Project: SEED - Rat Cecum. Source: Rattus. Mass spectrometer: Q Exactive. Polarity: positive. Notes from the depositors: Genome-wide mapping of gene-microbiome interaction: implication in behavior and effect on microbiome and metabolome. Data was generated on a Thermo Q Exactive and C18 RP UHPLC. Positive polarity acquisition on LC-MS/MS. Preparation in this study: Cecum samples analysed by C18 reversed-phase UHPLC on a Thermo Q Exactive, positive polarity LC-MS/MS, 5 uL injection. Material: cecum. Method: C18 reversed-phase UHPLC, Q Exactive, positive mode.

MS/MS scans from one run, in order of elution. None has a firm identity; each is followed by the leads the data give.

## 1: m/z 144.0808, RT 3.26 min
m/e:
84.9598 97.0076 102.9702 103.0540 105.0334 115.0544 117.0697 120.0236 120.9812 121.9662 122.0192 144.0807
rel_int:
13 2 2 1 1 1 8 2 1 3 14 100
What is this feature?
Composition C10H10N+; not identified further. Possibly formed in the source.

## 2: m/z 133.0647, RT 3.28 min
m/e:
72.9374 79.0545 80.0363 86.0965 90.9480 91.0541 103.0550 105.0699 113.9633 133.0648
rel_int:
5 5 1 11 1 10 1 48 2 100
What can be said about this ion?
Mass differences fit CO to 105.0699, C2H2O to 91.0541. By mass alone: 105.0699 C8H9+, 91.0541 C7H7+, 86.0965 C5H12N+, 79.0545 C6H7+.

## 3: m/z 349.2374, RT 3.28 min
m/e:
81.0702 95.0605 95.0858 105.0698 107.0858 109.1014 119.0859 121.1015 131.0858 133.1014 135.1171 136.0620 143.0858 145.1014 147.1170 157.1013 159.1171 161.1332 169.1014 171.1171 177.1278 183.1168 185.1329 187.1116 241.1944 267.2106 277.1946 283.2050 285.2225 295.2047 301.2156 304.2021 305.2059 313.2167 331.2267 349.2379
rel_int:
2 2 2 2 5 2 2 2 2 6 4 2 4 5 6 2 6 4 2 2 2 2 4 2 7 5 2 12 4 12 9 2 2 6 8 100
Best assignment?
Tentatively Alfadolone, CC12CC(=O)C3C(CCC4CC(O)CCC43C)C1CCC2C(=O)CO (C21H32O4, [M+H]+). Estimated probability 0.61.
Candidates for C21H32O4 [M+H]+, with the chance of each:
  Alfadolone, CC12CC(=O)C3C(CCC4CC(O)CCC43C)C1CCC2C(=O)CO (61%)
  CC(=O)C1(O)CCC2C3CCC4CC(O)CCC4(C)C3C(=O)CC21C (7%)
  CC12CCCCC1CCC1C2C2CC3(C(O)O2)C(C(=O)CO)CCC13 (5%)
  CC12CCC(O)CC1CCC1C2C(=O)CC2(C)C1CCC(=O)C2(C)O (4%)
  not listed (23%)
Peak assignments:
  m/z 349.2379 precursor
  m/z 331.2267 C21H31O3+ (H2O lost)
  m/z 313.2167 C21H29O2+ (2 H2O lost)
  m/z 304.2021 C19H28O3+•
  m/z 301.2156 C20H29O2+ (CH4O2 lost)
  m/z 295.2047 C21H27O+ (3 H2O lost)
  m/z 283.2050 C20H27O+ (CH6O3 lost)
  m/z 277.1946 C21H25+ (H8O4 lost)
  m/z 267.2106 C20H27+ (CH6O4 lost)
  m/z 241.1944 C18H25+
  m/z 187.1116 C13H15O+
  m/z 185.1329 C14H17+
  m/z 183.1168 C14H15+
  m/z 177.1278 C12H17O+
  m/z 171.1171 C13H15+
  m/z 169.1014 C13H13+
  m/z 161.1332 C12H17+
  m/z 159.1171 C12H15+
  m/z 157.1013 C12H13+
  m/z 147.1170 C11H15+
  m/z 145.1014 C11H13+
  m/z 143.0858 C11H11+
  m/z 135.1171 C10H15+
  m/z 133.1014 C10H13+
  m/z 131.0858 C10H11+
  m/z 121.1015 C9H13+
  m/z 119.0859 C9H11+
  m/z 109.1014 C8H13+
  m/z 107.0858 C8H11+
  m/z 105.0698 C8H9+
  m/z 95.0858 C7H11+
  m/z 81.0702 C6H9+

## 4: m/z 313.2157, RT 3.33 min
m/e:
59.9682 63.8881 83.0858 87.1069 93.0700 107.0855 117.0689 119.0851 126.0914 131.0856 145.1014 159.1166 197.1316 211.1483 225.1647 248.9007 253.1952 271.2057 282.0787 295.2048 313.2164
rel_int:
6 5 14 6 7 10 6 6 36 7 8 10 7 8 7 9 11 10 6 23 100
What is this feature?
Composition C21H29O2+; not identified further. Estimated probability 0.95.
Candidates, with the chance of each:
  Bezisterim, C#CC1(O)CCC2C3C(O)C=C4CC(O)CCC4(C)C3CCC21C as [M+H-H2O]+ (22%)
  C=CC1C(=O)C=C2C3CCC4CC(=O)CCC4(C)C3CCC21C as [M+H]+ (5%)
  CC12CCC3C(CCC4CC(=O)CCC43C)C1C=CC2=CC=O as [M+H]+ (5%)
  not listed (68%)
Peak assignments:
  m/z 313.2164 precursor
  m/z 295.2048 C21H27O+ (H2O lost)
  m/z 271.2057 C19H27O+ (C2H2O lost)
  m/z 253.1952 C19H25+ (C2H4O2 lost)
  m/z 211.1483 C16H19+
  m/z 197.1316 C15H17+
  m/z 159.1166 C12H15+
  m/z 145.1014 C11H13+
  m/z 131.0856 C10H11+
  m/z 119.0851 C9H11+
  m/z 117.0689 C9H9+
  m/z 107.0855 C8H11+
  m/z 93.0700 C7H9+
  m/z 83.0858 C6H11+

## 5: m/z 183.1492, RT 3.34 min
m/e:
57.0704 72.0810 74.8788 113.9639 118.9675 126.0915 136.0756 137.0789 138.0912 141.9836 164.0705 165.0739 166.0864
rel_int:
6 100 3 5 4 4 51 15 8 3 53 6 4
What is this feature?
Composition C10H19N2O+; not identified further. Much of the strong signal is not assigned to this ion.

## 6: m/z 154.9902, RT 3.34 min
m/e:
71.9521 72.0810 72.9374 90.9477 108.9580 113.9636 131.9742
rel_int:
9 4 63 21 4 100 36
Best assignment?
Likely inorganic or metal-containing ion. Estimated probability 0.80.

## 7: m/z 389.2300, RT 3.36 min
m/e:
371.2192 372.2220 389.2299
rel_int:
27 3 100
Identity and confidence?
Tentatively Arbaprostil, CCCCCC(C)(O)C=CC1C(O)CC(=O)C1CC=CCCCC(=O)O (C21H34O5, [M+Na]+). Likely class: Fatty Acyls. Estimated probability 0.65.
Candidates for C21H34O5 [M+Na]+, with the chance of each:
  Arbaprostil, CCCCCC(C)(O)C=CC1C(O)CC(=O)C1CC=CCCCC(=O)O (65%)
  Prostaglandin E2 methyl ester, CCCCCC(O)C=CC1C(O)CC(=O)C1CC=CCCCC(=O)OC (4%)
  CCCCCC(O)C=CC1C(CCCCCCC(=O)O)=C(C=O)CC1O (3%)
  not listed (28%)
Peak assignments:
  m/z 389.2299 precursor
  m/z 371.2192 C21H32NaO4+ (H2O lost)

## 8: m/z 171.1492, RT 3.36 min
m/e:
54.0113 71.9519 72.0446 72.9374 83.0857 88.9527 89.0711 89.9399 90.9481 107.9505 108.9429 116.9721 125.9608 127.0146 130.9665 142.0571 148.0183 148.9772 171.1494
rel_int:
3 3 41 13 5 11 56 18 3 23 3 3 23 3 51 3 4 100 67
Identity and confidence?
Tentative composition C9H19N2O+. Much of the strong signal is not assigned to this ion.

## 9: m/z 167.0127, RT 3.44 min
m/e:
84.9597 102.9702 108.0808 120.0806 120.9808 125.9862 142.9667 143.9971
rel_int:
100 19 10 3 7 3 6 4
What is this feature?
Probably not a sample metabolite as such: calcium adduct ion, CaC5H7N2O2+. Estimated probability 0.86.

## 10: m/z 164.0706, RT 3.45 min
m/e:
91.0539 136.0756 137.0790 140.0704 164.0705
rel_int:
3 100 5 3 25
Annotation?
Composition C9H10NO2+; not identified further. A better scan would help confirm this. Estimated probability 0.97.
Peak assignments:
  m/z 164.0705 precursor
  m/z 136.0756 C8H10NO+ (CO lost)

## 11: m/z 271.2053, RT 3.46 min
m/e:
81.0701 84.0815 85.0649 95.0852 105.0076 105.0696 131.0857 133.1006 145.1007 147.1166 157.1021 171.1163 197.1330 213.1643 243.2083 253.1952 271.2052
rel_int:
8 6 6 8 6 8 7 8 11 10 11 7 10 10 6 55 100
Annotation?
Mass differences fit H2O to 253.1952. By mass alone: 171.1163 C13H15+, 147.1166 C11H15+, 145.1007 C11H13+, 133.1006 C10H13+, 131.0857 C10H11+, 105.0696 C8H9+, 95.0852 C7H11+, 85.0649 C5H9O+, 81.0701 C6H9+.

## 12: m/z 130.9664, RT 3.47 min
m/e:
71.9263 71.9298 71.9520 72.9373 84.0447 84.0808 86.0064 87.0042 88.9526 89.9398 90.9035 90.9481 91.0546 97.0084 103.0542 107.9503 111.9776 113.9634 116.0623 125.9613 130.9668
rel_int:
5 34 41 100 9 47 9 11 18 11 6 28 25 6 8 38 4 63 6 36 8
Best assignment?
Likely inorganic or metal-containing ion. Estimated probability 0.80.

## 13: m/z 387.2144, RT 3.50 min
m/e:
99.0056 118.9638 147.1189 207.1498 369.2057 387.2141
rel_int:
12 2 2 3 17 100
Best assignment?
Composition C21H32NaO5+; not identified further. A better scan would help confirm this.

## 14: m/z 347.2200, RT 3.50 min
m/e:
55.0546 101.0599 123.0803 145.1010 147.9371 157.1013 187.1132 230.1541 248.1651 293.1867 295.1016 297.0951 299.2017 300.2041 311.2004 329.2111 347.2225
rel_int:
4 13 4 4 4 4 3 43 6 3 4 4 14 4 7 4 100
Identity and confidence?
Tentative composition C21H31O4+.

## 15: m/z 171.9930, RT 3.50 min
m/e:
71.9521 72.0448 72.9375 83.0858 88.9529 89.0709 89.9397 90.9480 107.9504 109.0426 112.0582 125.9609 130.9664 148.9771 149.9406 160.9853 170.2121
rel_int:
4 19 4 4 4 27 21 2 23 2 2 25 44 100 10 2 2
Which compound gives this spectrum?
Likely inorganic or metal-containing ion. Estimated probability 0.80.

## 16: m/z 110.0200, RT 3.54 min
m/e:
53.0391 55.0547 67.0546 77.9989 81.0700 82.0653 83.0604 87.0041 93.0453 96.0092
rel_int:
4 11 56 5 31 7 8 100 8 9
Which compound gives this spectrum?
Probably not a sample metabolite as such: magnesium adduct ion, MgC2H4N3O+. A better scan would help confirm this. Estimated probability 0.90.
